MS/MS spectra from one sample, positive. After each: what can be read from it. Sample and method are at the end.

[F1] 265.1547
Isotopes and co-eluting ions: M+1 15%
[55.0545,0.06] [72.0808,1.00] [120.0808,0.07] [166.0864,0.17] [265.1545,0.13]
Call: Tentatively Valylphenylalanine, CC(C)C(N)C(=O)NC(Cc1ccccc1)C(=O)O or a related isomer (C14H20N2O3, [M+H]+). Elutes at 6.3 min. Energy setting: 30.
Fragment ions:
m/z 55.0545 C4H7+
m/z 72.0808 C4H10N+
m/z 120.0808 C8H10N+
m/z 166.0864 C9H12NO2+ (C5H9NO lost)
m/z 265.1545 C14H21N2O3+ (precursor)
Possible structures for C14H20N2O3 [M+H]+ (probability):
Valylphenylalanine, CC(C)C(N)C(=O)NC(Cc1ccccc1)C(=O)O, p=0.63
not listed, p=0.37

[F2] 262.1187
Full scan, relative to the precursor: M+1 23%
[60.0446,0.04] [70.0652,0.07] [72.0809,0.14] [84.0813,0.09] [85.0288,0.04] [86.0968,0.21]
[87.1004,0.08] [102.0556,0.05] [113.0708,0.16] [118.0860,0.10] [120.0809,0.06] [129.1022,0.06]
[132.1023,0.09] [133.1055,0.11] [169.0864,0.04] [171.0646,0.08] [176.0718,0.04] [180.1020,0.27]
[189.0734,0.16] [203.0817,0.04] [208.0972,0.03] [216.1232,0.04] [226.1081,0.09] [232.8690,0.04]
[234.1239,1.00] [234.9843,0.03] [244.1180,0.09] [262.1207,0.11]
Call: Likely formula C13H15N3O3 ([M+H]+, ion C13H16N3O3+). Elutes at 6.3 min. Energy setting: 30.
Fragment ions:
m/z 60.0446 C2H6NO+
m/z 70.0652 C4H8N+
m/z 72.0809 C4H10N+
m/z 84.0813 C5H10N+
m/z 86.0968 C5H12N+
m/z 102.0556 C4H8NO2+
m/z 113.0708 C5H9N2O+
m/z 118.0860 C5H12NO2+
m/z 120.0809 C8H10N+
m/z 180.1020 C10H14NO2+ (C3H2N2O lost)
m/z 203.0817 C11H11N2O2+ (C2H5NO lost)
m/z 234.1239 C12H16N3O2+ (CO lost)
m/z 262.1207 C13H16N3O3+ (precursor)

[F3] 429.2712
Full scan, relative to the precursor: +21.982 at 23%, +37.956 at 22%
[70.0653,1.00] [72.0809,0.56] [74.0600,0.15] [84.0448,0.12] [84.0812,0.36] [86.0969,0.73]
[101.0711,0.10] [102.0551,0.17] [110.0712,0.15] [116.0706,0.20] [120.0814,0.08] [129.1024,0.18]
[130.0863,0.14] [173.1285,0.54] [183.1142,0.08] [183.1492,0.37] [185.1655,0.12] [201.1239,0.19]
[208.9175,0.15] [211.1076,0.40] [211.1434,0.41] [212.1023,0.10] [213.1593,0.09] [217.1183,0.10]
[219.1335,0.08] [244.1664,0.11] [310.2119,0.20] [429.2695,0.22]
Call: Tentative composition C20H37N4O6+. Elutes at 6.3 min. Energy setting: 30.
Fragment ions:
m/z 70.0653 C4H8N+
m/z 72.0809 C4H10N+
m/z 74.0600 C3H8NO+
m/z 84.0448 C4H6NO+
m/z 84.0812 C5H10N+
m/z 86.0969 C5H12N+
m/z 101.0711 C4H9N2O+
m/z 102.0551 C4H8NO2+
m/z 110.0712 C5H8N3+
m/z 116.0706 C5H10NO2+
m/z 120.0814 C8H10N+
m/z 129.1024 C6H13N2O+
m/z 130.0863 C6H12NO2+
m/z 173.1285 C8H17N2O2+
m/z 183.1492 C10H19N2O+
m/z 185.1655 C10H21N2O+
m/z 201.1239 C9H17N2O3+
m/z 211.1076 C10H15N2O3+
m/z 211.1434 C11H19N2O2+
m/z 212.1023 C9H14N3O3+
m/z 213.1593 C11H21N2O2+
m/z 217.1183 C9H17N2O4+
m/z 219.1335 C9H19N2O4+
m/z 244.1664 C11H22N3O3+
m/z 310.2119 C16H28N3O3+
m/z 429.2695 C20H37N4O6+ (precursor)

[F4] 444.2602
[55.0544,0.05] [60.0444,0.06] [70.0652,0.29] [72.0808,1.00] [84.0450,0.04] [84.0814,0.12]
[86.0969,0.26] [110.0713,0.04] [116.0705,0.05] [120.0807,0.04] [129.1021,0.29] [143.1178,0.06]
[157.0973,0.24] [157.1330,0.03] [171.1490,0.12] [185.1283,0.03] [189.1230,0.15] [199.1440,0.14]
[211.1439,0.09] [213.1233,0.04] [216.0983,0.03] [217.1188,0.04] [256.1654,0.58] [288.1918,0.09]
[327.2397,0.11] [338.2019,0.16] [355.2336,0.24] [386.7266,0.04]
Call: Low-mass fragments fit 171.1490 C9H19N2O+, 157.0973 C7H13N2O2+, 143.1178 C7H15N2O+, 129.1021 C6H13N2O+, 116.0705 C5H10NO2+, 86.0969 C5H12N+, 84.0814 C5H10N+, 72.0808 C4H10N+, 70.0652 C4H8N+, 60.0444 C2H6NO+. Often a marker: 86.0969 (leucine or isoleucine immonium), 70.0652 (proline immonium); isomers are possible. Tentative formulas, best first: C23H34N5O4+ 0.18. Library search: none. The spectrum may be mixed. Elutes at 6.3 min. Energy setting: 30.

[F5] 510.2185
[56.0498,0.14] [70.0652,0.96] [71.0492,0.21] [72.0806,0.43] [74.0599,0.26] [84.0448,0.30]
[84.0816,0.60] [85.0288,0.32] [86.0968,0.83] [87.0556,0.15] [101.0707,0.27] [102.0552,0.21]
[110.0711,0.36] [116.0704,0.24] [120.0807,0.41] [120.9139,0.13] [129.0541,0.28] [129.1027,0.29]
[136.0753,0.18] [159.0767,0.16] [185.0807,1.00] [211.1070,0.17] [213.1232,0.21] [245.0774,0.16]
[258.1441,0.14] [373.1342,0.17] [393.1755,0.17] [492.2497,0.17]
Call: Tentative composition C21H36NO13+. The spectrum may be mixed. Elutes at 6.3 min. Energy setting: 30.
Fragment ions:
m/z 71.0492 C4H7O+
m/z 85.0288 C4H5O2+
m/z 129.0541 C6H9O3+
m/z 185.0807 C9H13O4+
m/z 373.1342 C13H25O12+
m/z 393.1755 C17H29O10+

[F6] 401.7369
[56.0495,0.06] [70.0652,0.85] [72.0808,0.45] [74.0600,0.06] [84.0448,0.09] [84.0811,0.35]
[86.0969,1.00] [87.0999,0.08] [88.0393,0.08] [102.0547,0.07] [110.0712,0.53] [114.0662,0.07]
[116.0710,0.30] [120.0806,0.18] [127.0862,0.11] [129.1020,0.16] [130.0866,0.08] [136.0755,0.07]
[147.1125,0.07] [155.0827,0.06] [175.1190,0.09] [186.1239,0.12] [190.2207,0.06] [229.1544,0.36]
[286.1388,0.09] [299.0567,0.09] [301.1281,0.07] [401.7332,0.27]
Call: Low-mass fragments fit 147.1125 C6H15N2O2+, 136.0755 C8H10NO+, 130.0866 C6H12NO2+, 129.1020 C6H13N2O+, 120.0806 C8H10N+, 116.0710 C5H10NO2+, 114.0662 C4H8N3O+, 110.0712 C5H8N3+, 102.0547 C4H8NO2+, 88.0393 C3H6NO2+, 86.0969 C5H12N+, 84.0811 C5H10N+, 84.0448 C4H6NO+, 74.0600 C3H8NO+, 72.0808 C4H10N+, 70.0652 C4H8N+, 56.0495 C3H6N+. Often a marker: 120.0806 (phenylalanine immonium), 110.0712 (histidine immonium), 86.0969 (leucine or isoleucine immonium); isomers are possible. No confident formula. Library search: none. The spectrum may be mixed. Elutes at 6.3 min. Energy setting: 30.

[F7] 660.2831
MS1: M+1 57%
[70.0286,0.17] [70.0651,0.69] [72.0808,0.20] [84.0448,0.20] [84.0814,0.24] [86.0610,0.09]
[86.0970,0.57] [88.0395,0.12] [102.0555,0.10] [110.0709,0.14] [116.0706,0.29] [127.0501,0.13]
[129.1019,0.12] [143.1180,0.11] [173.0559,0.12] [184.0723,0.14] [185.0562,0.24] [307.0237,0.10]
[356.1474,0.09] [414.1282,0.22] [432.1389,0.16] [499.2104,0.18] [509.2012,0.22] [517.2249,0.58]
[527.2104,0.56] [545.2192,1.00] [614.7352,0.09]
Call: Likely formula C26H41N7O13 ([M+H]+, ion C26H42N7O13+). Elutes at 6.3 min. Energy setting: 30.
Fragment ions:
m/z 70.0286 C3H4NO+
m/z 70.0651 C4H8N+
m/z 72.0808 C4H10N+
m/z 84.0448 C4H6NO+
m/z 84.0814 C5H10N+
m/z 86.0610 C4H8NO+
m/z 86.0970 C5H12N+
m/z 88.0395 C3H6NO2+
m/z 102.0555 C4H8NO2+
m/z 110.0709 C5H8N3+
m/z 116.0706 C5H10NO2+
m/z 127.0501 C5H7N2O2+
m/z 129.1019 C6H13N2O+
m/z 143.1180 C7H15N2O+
m/z 173.0559 C6H9N2O4+
m/z 184.0723 C7H10N3O3+
m/z 356.1474 C16H18N7O3+
m/z 414.1282 C17H22N2O10+•
m/z 432.1389 C17H24N2O11+•
m/z 517.2249 C20H33N6O10+
m/z 527.2104 C21H31N6O10+
m/z 545.2192 C21H33N6O11+

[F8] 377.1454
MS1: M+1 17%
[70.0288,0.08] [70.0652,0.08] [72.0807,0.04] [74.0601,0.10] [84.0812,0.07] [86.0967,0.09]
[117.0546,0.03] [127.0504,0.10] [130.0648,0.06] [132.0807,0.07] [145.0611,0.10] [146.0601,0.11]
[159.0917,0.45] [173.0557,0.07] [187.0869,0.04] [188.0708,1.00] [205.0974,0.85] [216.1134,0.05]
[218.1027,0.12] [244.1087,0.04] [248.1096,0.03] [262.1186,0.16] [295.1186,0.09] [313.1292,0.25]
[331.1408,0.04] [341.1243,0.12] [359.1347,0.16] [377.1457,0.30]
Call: [M+H]+ of C17H20N4O6; probably NC(CC(=O)O)C(=O)NCC(=O)NC(Cc1c[nH]c2ccccc12)C(=O)O or a near isomer. Elutes at 6.4 min. Energy setting: 30.
Fragment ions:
m/z 70.0288 C3H4NO+
m/z 70.0652 C4H8N+
m/z 72.0807 C4H10N+
m/z 74.0601 C3H8NO+
m/z 84.0812 C5H10N+
m/z 86.0967 C5H12N+
m/z 127.0504 C5H7N2O2+
m/z 130.0648 C9H8N+
m/z 132.0807 C9H10N+
m/z 145.0611 C5H9N2O3+
m/z 146.0601 C9H8NO+
m/z 159.0917 C10H11N2+
m/z 173.0557 C6H9N2O4+
m/z 188.0708 C11H10NO2+
m/z 205.0974 C11H13N2O2+
m/z 216.1134 C12H14N3O+
m/z 218.1027 C9H16NO5+
m/z 262.1186 C13H16N3O3+
m/z 313.1292 C16H17N4O3+ (CH2O2 + H2O lost)
m/z 341.1243 C17H17N4O4+ (2 H2O lost)
m/z 359.1347 C17H19N4O5+ (H2O lost)
m/z 377.1457 C17H21N4O6+ (precursor)
Possible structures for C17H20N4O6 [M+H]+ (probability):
NC(CC(=O)O)C(=O)NCC(=O)NC(Cc1c[nH]c2ccccc12)C(=O)O, p=0.74
not listed, p=0.26

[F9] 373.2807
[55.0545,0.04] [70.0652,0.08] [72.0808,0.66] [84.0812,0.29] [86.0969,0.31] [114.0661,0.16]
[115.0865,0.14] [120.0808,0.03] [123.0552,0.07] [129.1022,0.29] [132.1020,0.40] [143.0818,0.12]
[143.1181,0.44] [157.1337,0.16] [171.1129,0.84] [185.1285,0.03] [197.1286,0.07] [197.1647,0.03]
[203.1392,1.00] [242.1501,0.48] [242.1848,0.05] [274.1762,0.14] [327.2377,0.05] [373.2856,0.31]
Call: Likely formula C18H36N4O4 ([M+H]+, ion C18H37N4O4+). The spectrum may be mixed. Elutes at 6.4 min. Energy setting: 30.
Fragment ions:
m/z 70.0652 C4H8N+
m/z 72.0808 C4H10N+
m/z 84.0812 C5H10N+
m/z 86.0969 C5H12N+
m/z 114.0661 C4H8N3O+
m/z 115.0865 C5H11N2O+
m/z 123.0552 C6H7N2O+
m/z 129.1022 C6H13N2O+
m/z 132.1020 C6H14NO2+
m/z 143.0818 C6H11N2O2+
m/z 143.1181 C7H15N2O+
m/z 157.1337 C8H17N2O+
m/z 171.1129 C8H15N2O2+
m/z 197.1286 C10H17N2O2+
m/z 203.1392 C9H19N2O3+
m/z 242.1501 C11H20N3O3+
m/z 274.1762 C12H24N3O4+ (C6H13N lost)
m/z 373.2856 C18H37N4O4+ (precursor)

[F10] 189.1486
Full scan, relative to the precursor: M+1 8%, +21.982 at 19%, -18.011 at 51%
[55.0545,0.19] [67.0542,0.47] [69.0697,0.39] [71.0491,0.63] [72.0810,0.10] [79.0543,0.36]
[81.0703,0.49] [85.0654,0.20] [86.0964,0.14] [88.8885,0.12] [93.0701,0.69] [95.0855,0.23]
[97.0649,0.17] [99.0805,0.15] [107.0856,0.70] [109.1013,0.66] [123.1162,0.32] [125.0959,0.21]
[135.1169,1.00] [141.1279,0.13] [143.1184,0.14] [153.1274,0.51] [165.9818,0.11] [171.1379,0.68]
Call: Losses from the precursor: H2O to 171.1379, 2 H2O to 153.1274, 3 H2O to 135.1169. Low-mass fragments fit 171.1379 C10H19O2+, 143.1184 C7H15N2O+, 141.1279 C9H17O+, 99.0805 C6H11O+, 85.0654 C5H9O+, 71.0491 C4H7O+, 69.0697 C5H9+, 55.0545 C4H7+. No confident formula. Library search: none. Elutes at 6.4 min. Energy setting: 30.

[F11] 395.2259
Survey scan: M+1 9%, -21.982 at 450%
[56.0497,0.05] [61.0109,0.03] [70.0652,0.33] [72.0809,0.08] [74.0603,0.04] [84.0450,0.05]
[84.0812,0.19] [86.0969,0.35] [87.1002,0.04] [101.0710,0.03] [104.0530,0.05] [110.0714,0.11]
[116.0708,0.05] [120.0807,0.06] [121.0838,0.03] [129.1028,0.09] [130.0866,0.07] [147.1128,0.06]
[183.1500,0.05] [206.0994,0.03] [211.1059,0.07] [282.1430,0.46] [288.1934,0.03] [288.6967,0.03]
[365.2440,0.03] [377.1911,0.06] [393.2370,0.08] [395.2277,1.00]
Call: Tentative composition C17H32N4NaO5+. Elutes at 6.4 min. Energy setting: 30.
Fragment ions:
m/z 56.0497 C3H6N+
m/z 70.0652 C4H8N+
m/z 72.0809 C4H10N+
m/z 74.0603 C3H8NO+
m/z 84.0450 C4H6NO+
m/z 84.0812 C5H10N+
m/z 86.0969 C5H12N+
m/z 101.0710 C4H9N2O+
m/z 110.0714 C5H8N3+
m/z 116.0708 C5H10NO2+
m/z 120.0807 C8H10N+
m/z 129.1028 C6H13N2O+
m/z 130.0866 C6H12NO2+
m/z 147.1128 C6H15N2O2+
m/z 183.1500 C10H19N2O+
m/z 211.1059 C8H16N2NaO3+
m/z 282.1430 C11H21N3NaO4+
m/z 288.1934 C16H27NNaO2+
m/z 395.2277 C17H32N4NaO5+ (precursor)

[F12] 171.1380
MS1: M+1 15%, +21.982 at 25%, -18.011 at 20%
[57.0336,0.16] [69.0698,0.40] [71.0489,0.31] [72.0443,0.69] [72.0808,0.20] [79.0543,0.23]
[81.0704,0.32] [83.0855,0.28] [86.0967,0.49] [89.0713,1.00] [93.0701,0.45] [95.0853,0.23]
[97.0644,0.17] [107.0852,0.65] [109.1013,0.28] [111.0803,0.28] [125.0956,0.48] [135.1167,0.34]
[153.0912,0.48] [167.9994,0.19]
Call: Losses from the precursor: 2 H2O to 135.1167, C2H6O to 125.0956. Low-mass fragments fit 111.0803 C7H11O+, 109.1013 C8H13+, 95.0853 C7H11+, 83.0855 C6H11+, 81.0704 C6H9+, 71.0489 C4H7O+, 69.0698 C5H9+, 57.0336 C3H5O+. No confident formula. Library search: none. Elutes at 6.4 min. Energy setting: 30.

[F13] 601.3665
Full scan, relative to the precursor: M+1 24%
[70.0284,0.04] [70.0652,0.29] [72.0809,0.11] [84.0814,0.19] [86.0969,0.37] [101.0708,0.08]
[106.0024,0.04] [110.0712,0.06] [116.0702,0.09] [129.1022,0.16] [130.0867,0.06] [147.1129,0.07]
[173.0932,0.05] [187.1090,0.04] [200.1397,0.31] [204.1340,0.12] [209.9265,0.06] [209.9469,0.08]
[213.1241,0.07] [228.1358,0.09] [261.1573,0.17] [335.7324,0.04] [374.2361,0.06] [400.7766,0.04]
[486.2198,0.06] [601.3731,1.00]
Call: Low-mass fragments fit 147.1129 C6H15N2O2+, 130.0867 C6H12NO2+, 129.1022 C6H13N2O+, 116.0702 C5H10NO2+, 110.0712 C5H8N3+, 101.0708 C4H9N2O+, 86.0969 C5H12N+, 84.0814 C5H10N+, 72.0809 C4H10N+, 70.0652 C4H8N+, 70.0284 C3H4NO+. Often a marker: 110.0712 (histidine immonium), 86.0969 (leucine or isoleucine immonium), 84.0814 (lysine or pipecolate immonium); isomers are possible. No confident formula. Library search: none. Elutes at 6.4 min. Energy setting: 30.

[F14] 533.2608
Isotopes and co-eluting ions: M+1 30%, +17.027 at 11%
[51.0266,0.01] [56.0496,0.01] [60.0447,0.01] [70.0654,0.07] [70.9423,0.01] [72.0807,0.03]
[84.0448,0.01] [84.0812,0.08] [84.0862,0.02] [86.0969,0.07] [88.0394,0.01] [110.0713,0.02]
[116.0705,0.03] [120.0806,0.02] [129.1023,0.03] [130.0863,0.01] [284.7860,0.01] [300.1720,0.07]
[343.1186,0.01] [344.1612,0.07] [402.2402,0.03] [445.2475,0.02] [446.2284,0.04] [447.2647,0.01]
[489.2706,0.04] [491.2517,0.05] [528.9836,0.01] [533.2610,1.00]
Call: Losses from the precursor: C2H2O to 491.2517, CO2 to 489.2706. Low-mass fragments fit 130.0863 C6H12NO2+, 129.1023 C6H13N2O+, 120.0806 C8H10N+, 116.0705 C5H10NO2+, 110.0713 C5H8N3+, 88.0394 C3H6NO2+, 86.0969 C5H12N+, 84.0812 C5H10N+, 84.0448 C4H6NO+, 72.0807 C4H10N+, 70.0654 C4H8N+, 60.0447 C2H6NO+, 56.0496 C3H6N+. Often a marker: 120.0806 (phenylalanine immonium), 110.0713 (histidine immonium), 86.0969 (leucine or isoleucine immonium); isomers are possible. Tentative formulas, best first: C26H37N4O8+ 0.19. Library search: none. Elutes at 6.4 min. Energy setting: 30.

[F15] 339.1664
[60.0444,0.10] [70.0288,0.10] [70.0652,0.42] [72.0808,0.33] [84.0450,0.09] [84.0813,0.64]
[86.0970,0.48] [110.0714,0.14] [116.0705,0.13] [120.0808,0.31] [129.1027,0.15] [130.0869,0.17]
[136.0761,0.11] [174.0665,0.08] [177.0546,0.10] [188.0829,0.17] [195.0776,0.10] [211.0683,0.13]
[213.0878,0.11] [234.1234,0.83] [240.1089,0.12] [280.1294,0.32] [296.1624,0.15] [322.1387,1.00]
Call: Low-mass fragments fit 136.0761 C8H10NO+, 130.0869 C6H12NO2+, 129.1027 C6H13N2O+, 120.0808 C8H10N+, 116.0705 C5H10NO2+, 110.0714 C5H8N3+, 86.0970 C5H12N+, 84.0813 C5H10N+, 84.0450 C4H6NO+, 72.0808 C4H10N+, 70.0652 C4H8N+, 70.0288 C3H4NO+, 60.0444 C2H6NO+. Often a marker: 120.0808 (phenylalanine immonium), 86.0970 (leucine or isoleucine immonium), 84.0813 (lysine or pipecolate immonium); isomers are possible. No confident formula. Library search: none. The spectrum may be mixed. Elutes at 6.4 min. Energy setting: 30.

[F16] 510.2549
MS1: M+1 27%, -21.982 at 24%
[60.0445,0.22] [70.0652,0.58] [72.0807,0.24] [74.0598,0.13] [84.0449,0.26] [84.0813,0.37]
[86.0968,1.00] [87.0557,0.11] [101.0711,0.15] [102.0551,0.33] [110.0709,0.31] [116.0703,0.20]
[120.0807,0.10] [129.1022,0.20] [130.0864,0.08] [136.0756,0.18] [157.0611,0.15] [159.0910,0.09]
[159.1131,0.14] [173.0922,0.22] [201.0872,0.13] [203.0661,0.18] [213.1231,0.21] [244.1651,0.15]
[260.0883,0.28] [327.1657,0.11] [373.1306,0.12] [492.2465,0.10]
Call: Low-mass fragments fit 173.0922 C7H13N2O3+, 159.1131 C7H15N2O2+, 157.0611 C6H9N2O3+, 136.0756 C8H10NO+, 130.0864 C6H12NO2+, 129.1022 C6H13N2O+, 120.0807 C8H10N+, 116.0703 C5H10NO2+, 110.0709 C5H8N3+, 102.0551 C4H8NO2+, 101.0711 C4H9N2O+, 87.0557 C3H7N2O+, 86.0968 C5H12N+, 84.0813 C5H10N+, 84.0449 C4H6NO+, 74.0598 C3H8NO+, 72.0807 C4H10N+, 70.0652 C4H8N+, 60.0445 C2H6NO+. Often a marker: 136.0756 (tyrosine immonium), 110.0709 (histidine immonium), 86.0968 (leucine or isoleucine immonium); isomers are possible. Tentative formulas, best first: C23H36N5O8+ 0.11. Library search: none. Elutes at 6.4 min. Energy setting: 30.

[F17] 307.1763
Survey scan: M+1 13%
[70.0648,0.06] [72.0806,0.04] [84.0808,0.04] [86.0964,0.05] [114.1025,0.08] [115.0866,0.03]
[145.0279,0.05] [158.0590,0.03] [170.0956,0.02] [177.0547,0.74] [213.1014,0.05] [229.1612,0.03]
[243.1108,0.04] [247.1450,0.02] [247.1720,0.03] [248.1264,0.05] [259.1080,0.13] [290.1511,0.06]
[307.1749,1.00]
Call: [M+H]+ of C15H22N4O3; probably Feruloyl agmatine, COc1cc(C=CC(=O)NCCCCNC(=N)N)ccc1O or a near isomer. Elutes at 6.4 min. Energy setting: 30.
Fragment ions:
m/z 70.0648 C4H8N+
m/z 72.0806 C4H10N+
m/z 84.0808 C5H10N+
m/z 86.0964 C5H12N+
m/z 114.1025 C5H12N3+
m/z 145.0279 C9H5O2+
m/z 177.0547 C10H9O3+
m/z 213.1014 C13H13N2O+ (C2H10N2O2 lost)
m/z 290.1511 C15H20N3O3+ (NH3 lost)
m/z 307.1749 C15H23N4O3+ (precursor)
Possible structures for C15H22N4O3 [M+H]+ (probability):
Feruloyl agmatine, COc1cc(C=CC(=O)NCCCCNC(=N)N)ccc1O, p=0.43
not listed, p=0.57

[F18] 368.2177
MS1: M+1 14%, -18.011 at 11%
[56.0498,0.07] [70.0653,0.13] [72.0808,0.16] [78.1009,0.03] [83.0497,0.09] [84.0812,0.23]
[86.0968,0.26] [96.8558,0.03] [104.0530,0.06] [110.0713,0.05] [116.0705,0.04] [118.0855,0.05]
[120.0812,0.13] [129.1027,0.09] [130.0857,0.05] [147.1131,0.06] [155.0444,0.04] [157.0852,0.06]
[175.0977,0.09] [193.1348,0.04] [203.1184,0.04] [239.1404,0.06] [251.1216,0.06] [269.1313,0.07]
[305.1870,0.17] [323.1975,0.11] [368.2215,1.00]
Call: Losses from the precursor: CH3NO to 323.1975. Tentative formulas, best first: C18H30N3O5+ 0.66. The first would be C18H29N3O5 as [M+H]+. Assuming C18H30N3O5+: peaks explained: 323.1975 C17H27N2O4+, 305.1870 C17H25N2O3+, 203.1184 C12H15N2O+, 157.0852 C8H13O3+, 155.0444 C6H7N2O3+, 147.1131 C6H15N2O2+, 130.0857 C6H12NO2+, 129.1027 C6H13N2O+, 120.0812 C8H10N+, 118.0855 C5H12NO2+, 116.0705 C5H10NO2+, 110.0713 C5H8N3+, 86.0968 C5H12N+, 84.0812 C5H10N+, 83.0497 C5H7O+, 72.0808 C4H10N+, 70.0653 C4H8N+, 56.0498 C3H6N+. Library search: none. Elutes at 6.4 min. Energy setting: 30.

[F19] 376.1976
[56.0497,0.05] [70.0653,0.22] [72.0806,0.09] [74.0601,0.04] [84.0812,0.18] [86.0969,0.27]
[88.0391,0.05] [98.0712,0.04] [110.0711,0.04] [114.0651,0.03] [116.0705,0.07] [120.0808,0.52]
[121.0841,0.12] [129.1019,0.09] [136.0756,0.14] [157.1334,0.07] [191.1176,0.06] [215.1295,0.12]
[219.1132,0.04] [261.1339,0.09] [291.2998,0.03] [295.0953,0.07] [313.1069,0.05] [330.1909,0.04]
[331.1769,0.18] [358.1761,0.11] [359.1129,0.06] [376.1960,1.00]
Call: Losses from the precursor: CH3NO to 331.1769. Tentative formulas, best first: C18H26N5O4+ 0.64. The first would be C18H25N5O4 as [M+H]+. Assuming C18H26N5O4+: peaks explained: 331.1769 C17H23N4O3+, 261.1339 C13H17N4O2+, 219.1132 C12H15N2O2+, 215.1295 C12H15N4+, 191.1176 C11H15N2O+, 157.1334 C8H17N2O+, 136.0756 C8H10NO+, 129.1019 C6H13N2O+, 120.0808 C8H10N+, 116.0705 C5H10NO2+, 110.0711 C5H8N3+, 98.0712 C4H8N3+, 88.0391 C3H6NO2+, 86.0969 C5H12N+, 84.0812 C5H10N+, 74.0601 C3H8NO+, 72.0806 C4H10N+, 70.0653 C4H8N+, 56.0497 C3H6N+. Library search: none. The spectrum may be mixed. Elutes at 6.5 min. Energy setting: 30.

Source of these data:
Mass spectrometer: Thermo Q Exactive Orbitrap
Run type: pooled QC
Sample: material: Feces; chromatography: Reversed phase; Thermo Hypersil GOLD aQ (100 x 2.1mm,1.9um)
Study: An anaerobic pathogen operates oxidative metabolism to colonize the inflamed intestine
